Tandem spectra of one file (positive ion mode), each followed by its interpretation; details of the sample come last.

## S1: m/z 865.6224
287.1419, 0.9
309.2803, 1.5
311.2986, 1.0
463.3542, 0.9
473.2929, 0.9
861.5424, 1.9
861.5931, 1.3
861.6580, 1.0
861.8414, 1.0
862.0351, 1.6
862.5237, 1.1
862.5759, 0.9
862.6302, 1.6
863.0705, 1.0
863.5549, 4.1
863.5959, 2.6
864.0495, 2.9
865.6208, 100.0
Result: Ion formula probably C44H90NaO14+. Another ion of the same compound would help confirm this. Retention time: 8.2 min.

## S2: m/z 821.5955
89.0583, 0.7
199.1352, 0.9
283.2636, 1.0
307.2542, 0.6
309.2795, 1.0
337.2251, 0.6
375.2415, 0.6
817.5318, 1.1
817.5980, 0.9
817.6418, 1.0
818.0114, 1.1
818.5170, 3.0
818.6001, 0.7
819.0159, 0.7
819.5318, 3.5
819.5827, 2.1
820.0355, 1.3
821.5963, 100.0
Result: Ion formula probably C42H86NaO13+. Another ion of the same compound would help confirm this. Retention time: 8.2 min.

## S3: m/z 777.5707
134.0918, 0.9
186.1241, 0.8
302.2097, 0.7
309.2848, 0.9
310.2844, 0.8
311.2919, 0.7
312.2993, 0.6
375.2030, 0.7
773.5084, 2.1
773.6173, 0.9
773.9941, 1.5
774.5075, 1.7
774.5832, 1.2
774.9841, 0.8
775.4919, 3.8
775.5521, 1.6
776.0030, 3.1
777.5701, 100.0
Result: Ion formula probably C40H82NaO12+. Another ion of the same compound would help confirm this. Retention time: 8.2 min.

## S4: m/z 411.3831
81.0702, 15.7 (C6H9+)
95.0847, 12.0 (C7H11+)
109.1001, 100.0 (C8H13+)
110.1047, 16.0
127.1127, 31.2
133.1003, 14.3 (C10H13+)
144.0862, 9.3
147.1181, 9.3
159.1167, 42.8 (C12H15+)
161.1322, 13.0 (C12H17+)
173.1324, 14.3 (C13H17+)
177.1266, 11.1 (C12H17O+)
215.1782, 8.6 (C16H23+)
227.1749, 9.0
267.2625, 8.5
393.3776, 11.4
395.3661, 92.4
409.3445, 10.6
Result: Ion formula probably C26H51O3+. Confidence 0.77. Retention time: 8.2 min.
Candidates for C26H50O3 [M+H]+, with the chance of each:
- 4-(oxolan-2-yl)butan-2-yl octadecanoate, CCCCCCCCCCCCCCCCCC(=O)OC(C)CCC1CCCO1 21%
- 6-(oxiran-2-yl)hexyl octadecanoate, CCCCCCCCCCCCCCCCCC(=O)OCCCCCCC1CO1 5%
- octyl (Z,12R)-12-hydroxyoctadec-9-enoate, CCCCCCCCOC(=O)CCCCCCCC=CCC(O)CCCCCC 4%
- none of these 70%

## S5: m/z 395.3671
81.0700, 5.5 (C6H9+)
85.1003, 2.6 (C6H13+)
105.0688, 2.8 (C8H9+)
109.1015, 2.6 (C8H13+)
131.0841, 2.6 (C10H11+)
133.1002, 7.2 (C10H13+)
145.1005, 12.5 (C11H13+)
147.1165, 5.8 (C11H15+)
157.1000, 3.0 (C12H13+)
159.1161, 11.7 (C12H15+)
161.1306, 2.8
173.1315, 4.0 (C13H17+)
187.1468, 2.5 (C14H19+)
199.1469, 3.0 (C15H19+)
213.1619, 2.5 (C16H21+)
241.1932, 2.9 (C18H25+)
255.2093, 2.9 (C19H27+)
395.3672, 100.0 (C29H47+ (precursor))
Result: Ion formula probably C29H47+. Class: Steroids and steroid derivatives. Confidence 0.88. Retention time: 8.2 min.
Candidates, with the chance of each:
- Ikshusterol, CCC(CCC(C)C1CCC2C3C(O)C=C4CC(O)CCC4(C)C3CCC12C)C(C)C as [M+H-2H2O]+ 19%
- Stigmast-4-ene-3,6-diol, CCC(CCC(C)C1CCC2C3CC(O)C4=CC(O)CCC4(C)C3CCC12C)C(C)C as [M+H-2H2O]+ 4%
- CCC(CCC(C)C1CCC2C3C=CC4=CC=CCC4(C)C3CCC12C)C(C)C as [M+H]+ 4%
- none of these 73%

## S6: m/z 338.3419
83.0836, 4.2
95.0849, 5.9 (C7H11+)
97.0648, 3.4 (C6H9O+)
97.1013, 5.2 (C7H13+)
107.0847, 3.1 (C8H11+)
111.0832, 3.5
111.1168, 7.9 (C8H15+)
114.0863, 6.6
139.1101, 4.2 (C9H15O+)
149.1311, 5.6 (C11H17+)
151.1506, 3.0
198.1846, 3.1 (C12H24NO+)
212.2034, 3.6
226.2177, 3.6
303.2939, 7.3
321.3141, 21.3 (C22H41O+ loss of NH3)
322.3178, 6.3
338.3409, 100.0 (C22H44NO+ (precursor))
Result: Likely the lipid FA 22:1 amide (C22H43NO, [M+H]+). Confidence 0.74. Retention time: 8.2 min.

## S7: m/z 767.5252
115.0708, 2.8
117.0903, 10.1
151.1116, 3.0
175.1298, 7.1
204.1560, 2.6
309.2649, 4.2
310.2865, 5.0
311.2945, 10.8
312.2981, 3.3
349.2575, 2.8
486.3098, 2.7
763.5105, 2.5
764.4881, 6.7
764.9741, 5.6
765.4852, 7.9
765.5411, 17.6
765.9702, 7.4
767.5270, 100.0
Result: Small ions: 151.1116 C10H15O+, 117.0903 C6H13O2+. Retention time: 8.3 min.

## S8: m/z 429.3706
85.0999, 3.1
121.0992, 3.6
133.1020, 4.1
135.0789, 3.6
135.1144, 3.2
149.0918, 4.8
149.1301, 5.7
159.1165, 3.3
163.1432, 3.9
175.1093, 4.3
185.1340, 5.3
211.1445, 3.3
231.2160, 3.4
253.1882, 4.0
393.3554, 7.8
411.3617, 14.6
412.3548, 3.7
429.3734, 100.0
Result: Small ions: 163.1432 C7H19N2O2+, 159.1165 C12H15+, 149.0918 C5H13N2O3+. Retention time: 8.3 min.

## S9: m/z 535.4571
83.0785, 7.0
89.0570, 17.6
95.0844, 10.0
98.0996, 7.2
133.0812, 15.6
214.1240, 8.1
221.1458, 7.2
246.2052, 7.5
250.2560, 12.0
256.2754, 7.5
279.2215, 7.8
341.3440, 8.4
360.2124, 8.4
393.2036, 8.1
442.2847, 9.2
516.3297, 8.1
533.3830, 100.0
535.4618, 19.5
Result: Ion formula probably C30H63O7+. This scan alone may not settle the call. Some main peaks are unassigned, so the spectrum may be mixed. Retention time: 8.3 min.

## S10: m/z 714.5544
119.0864, 11.1
133.0892, 13.5
250.2357, 12.2
262.2514, 100.0 (C18H32N+)
263.2504, 20.4
280.2649, 18.5
309.2778, 23.9 (C20H37O2+)
516.4771, 28.3 (C34H62NO2+)
534.4675, 17.2
535.4907, 23.5
696.5388, 75.0 (C39H75N3O5P+ loss of H2O)
697.5417, 39.4
711.4628, 19.1
711.5037, 15.6
711.9571, 22.0
712.4507, 10.9
712.4863, 16.1
712.5446, 19.8
Result: Tentatively the lipid SM 34:4;O2 (C39H73N2O6P, [M+NH4]+). Confidence 0.58. Retention time: 8.4 min.

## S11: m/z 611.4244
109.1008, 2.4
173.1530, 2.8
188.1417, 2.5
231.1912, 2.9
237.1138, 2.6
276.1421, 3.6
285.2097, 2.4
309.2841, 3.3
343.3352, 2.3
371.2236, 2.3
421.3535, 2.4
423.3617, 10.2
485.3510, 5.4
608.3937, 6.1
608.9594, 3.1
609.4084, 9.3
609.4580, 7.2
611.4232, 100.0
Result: Small ions: 173.1530 C10H21O2+, 109.1008 C8H13+. Retention time: 8.4 min.

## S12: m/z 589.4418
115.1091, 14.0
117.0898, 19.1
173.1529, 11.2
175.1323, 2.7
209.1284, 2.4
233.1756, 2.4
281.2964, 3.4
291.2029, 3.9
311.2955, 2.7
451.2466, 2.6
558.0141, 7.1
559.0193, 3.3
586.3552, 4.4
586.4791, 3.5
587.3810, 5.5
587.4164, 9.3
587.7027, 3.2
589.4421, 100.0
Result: Small ions: 173.1529 C10H21O2+. Retention time: 8.5 min.

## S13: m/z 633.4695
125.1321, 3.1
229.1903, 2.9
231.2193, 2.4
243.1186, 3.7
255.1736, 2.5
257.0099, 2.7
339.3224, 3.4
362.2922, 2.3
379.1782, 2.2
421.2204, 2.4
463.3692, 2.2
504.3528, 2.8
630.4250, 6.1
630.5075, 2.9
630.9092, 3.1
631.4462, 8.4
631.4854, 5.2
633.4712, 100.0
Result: Ion formula probably C38H65O7+. This scan alone may not settle the call. Retention time: 8.5 min.

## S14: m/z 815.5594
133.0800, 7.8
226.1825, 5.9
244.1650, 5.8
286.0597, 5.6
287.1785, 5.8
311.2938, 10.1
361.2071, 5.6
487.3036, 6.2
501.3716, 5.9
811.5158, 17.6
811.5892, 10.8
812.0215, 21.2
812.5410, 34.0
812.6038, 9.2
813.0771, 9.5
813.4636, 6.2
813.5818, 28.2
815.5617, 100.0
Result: Ion formula probably C42H82NNaO10P+. What was isolated is the M+1 isotope of that ion. Retention time: 8.5 min.

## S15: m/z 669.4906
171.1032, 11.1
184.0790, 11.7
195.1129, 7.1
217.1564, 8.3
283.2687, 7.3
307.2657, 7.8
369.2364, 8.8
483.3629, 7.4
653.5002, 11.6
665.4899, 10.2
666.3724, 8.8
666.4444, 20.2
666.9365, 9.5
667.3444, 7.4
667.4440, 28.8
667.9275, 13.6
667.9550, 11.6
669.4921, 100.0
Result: No annotation. Retention time: 8.5 min.

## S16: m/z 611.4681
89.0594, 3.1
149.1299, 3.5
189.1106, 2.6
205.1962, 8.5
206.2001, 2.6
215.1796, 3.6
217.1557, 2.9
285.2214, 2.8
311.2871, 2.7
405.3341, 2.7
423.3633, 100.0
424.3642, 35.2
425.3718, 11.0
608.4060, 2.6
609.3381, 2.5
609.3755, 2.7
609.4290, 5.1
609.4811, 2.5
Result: Ion formula probably C39H63O5+. This scan alone may not settle the call. Retention time: 8.5 min.

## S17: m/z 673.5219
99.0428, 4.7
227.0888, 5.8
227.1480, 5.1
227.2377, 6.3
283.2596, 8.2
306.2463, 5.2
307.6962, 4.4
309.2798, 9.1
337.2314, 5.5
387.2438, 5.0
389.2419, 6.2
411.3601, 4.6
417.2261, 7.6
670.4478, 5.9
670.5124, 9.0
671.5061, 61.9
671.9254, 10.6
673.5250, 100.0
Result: No annotation. Retention time: 8.6 min.

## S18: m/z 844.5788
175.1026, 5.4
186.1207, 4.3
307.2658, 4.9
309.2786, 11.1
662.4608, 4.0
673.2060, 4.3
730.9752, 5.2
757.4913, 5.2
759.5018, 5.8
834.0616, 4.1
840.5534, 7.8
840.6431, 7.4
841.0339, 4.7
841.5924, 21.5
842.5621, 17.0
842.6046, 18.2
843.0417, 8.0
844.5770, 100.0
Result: Ion formula probably C47H84NNaO8P+. Another ion of the same compound would help confirm this. Retention time: 8.7 min.

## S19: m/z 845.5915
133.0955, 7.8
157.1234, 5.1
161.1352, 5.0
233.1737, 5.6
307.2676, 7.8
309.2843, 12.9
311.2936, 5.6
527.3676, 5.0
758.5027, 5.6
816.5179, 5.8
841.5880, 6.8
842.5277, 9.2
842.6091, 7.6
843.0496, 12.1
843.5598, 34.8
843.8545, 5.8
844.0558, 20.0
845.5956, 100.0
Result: Ion formula probably C44H86NaO13+. This scan alone may not settle the call. Retention time: 8.7 min.

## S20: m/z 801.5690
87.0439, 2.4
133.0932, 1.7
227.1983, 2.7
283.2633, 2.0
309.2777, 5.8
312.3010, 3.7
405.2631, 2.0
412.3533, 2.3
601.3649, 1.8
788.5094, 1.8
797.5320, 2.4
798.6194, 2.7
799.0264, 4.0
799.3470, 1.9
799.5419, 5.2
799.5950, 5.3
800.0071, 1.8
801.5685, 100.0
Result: Ion formula probably C42H82NaO12+. This scan alone may not settle the call. Retention time: 8.7 min.

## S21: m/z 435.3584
80.9750, 4.7
98.9835, 100.0 (H4O4P+)
111.1198, 4.9
113.1349, 21.4
116.9944, 6.9
125.1321, 4.5 (C9H17+)
131.0811, 5.1
134.9930, 7.4
143.0133, 5.1
159.0092, 4.7
163.0691, 4.0
211.1033, 9.1
247.0743, 4.5
291.2890, 5.4
374.2307, 8.5
426.8658, 5.1
432.2903, 4.0
433.3573, 5.4
Result: Tentatively Tris(2-ethylhexyl)phosphate, CCCCC(CC)COP(=O)(OCC(CC)CCCC)OCC(CC)CCCC or a related isomer (C24H51O4P, [M+H]+). Confidence 0.57. Retention time: 8.7 min.
Candidates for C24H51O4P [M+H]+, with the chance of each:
- Tris(2-ethylhexyl)phosphate, CCCCC(CC)COP(=O)(OCC(CC)CCCC)OCC(CC)CCCC 33%
- trioctyl phosphate, CCCCCCCCOP(=O)(OCCCCCCCC)OCCCCCCCC 4%
- none of these 63%

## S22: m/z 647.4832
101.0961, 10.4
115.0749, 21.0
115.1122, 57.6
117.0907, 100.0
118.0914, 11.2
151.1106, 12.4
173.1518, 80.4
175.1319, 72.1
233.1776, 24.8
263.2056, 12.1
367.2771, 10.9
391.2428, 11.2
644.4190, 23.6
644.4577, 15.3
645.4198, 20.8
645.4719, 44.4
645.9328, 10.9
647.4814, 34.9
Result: Small ions: 117.0907 C6H13O2+, 115.0749 C6H11O2+, 101.0961 C6H13O+. Retention time: 8.8 min.

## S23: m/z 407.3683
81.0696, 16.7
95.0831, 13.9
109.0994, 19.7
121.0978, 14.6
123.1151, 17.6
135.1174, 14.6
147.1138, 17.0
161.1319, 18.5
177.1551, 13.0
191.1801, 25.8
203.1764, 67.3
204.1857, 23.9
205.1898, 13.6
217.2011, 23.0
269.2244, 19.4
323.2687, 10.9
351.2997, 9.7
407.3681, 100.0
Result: Small ions: 161.1319 C12H17+, 81.0696 C6H9+. Retention time: 8.8 min.

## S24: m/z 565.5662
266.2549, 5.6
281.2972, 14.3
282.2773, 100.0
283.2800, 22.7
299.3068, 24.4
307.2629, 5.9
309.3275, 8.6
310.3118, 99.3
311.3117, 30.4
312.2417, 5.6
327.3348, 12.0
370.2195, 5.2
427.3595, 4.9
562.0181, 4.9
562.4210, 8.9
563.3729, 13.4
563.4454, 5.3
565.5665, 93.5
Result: Ion formula C36H73N2O2+; adduct and structure open. This scan alone may not settle the call. Retention time: 8.8 min.

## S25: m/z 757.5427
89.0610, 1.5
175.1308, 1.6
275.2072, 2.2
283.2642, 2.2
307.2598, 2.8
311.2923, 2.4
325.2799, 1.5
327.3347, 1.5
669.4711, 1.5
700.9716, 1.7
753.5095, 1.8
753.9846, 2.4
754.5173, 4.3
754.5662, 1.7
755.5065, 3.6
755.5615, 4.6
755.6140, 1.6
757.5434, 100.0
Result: Ion formula probably C40H78NaO11+. Another ion of the same compound would help confirm this. Retention time: 8.8 min.
